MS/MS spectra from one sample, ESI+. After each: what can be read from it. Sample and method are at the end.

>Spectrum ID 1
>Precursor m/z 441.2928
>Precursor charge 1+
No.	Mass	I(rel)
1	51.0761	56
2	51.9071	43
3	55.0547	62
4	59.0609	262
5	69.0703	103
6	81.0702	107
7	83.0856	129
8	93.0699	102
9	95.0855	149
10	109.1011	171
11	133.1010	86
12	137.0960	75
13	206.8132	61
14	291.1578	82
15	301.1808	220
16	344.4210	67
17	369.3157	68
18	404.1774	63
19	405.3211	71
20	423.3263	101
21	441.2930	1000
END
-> Small ions: 137.0960 C9H13O+, 109.1011 C8H13+, 95.0855 C7H11+, 93.0699 C7H9+, 83.0856 C6H11+, 81.0702 C6H9+, 69.0703 C5H9+, 59.0609 C2H7N2+, 55.0547 C4H7+. Formula: undetermined. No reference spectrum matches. Retention 696 s.

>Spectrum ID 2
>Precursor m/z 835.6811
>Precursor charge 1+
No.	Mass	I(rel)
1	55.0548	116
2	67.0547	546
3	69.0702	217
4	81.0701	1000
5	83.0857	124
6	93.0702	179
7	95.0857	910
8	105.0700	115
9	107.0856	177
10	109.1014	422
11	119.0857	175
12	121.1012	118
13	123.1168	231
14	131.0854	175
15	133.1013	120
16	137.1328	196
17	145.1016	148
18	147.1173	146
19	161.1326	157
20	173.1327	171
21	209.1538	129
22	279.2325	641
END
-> Small ions: 173.1327 C13H17+, 161.1326 C12H17+, 147.1173 C11H15+, 145.1016 C11H13+, 137.1328 C10H17+, 131.0854 C10H11+, 123.1168 C9H15+, 119.0857 C9H11+, 109.1014 C8H13+, 107.0856 C8H11+, 105.0700 C8H9+, 95.0857 C7H11+, 93.0702 C7H9+, 83.0857 C6H11+, 81.0701 C6H9+, 69.0702 C5H9+, 67.0547 C5H7+, 55.0548 C4H7+. Formula: undetermined. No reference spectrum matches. Retention 697 s.

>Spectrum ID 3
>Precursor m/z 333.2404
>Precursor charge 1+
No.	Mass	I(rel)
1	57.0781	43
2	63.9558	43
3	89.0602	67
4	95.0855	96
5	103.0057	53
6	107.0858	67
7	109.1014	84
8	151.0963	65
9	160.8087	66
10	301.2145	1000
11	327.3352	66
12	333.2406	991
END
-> Ion formula probably C19H34NaO3+. Retention 697 s.
Chance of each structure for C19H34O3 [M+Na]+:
  6% CC=CCC(C)C(OC)C(C)CCC1OC(=O)CCC1CC (in silico)
  5% COC(C)(C)C(O)CCC(C)=CCCC(C)=CCCC(C)=O
  89% something else
Peaks:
  95.0855: C7H11+
  107.0858: C8H11+
  109.1014: C8H13+
  301.2145: C18H30NaO2+
  333.2406: precursor

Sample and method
Instrument: Q Exactive
Extract: methanol-water 1:1
Material: Pickles
Method: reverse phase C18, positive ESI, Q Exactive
Project: Burger ingredients common human diet
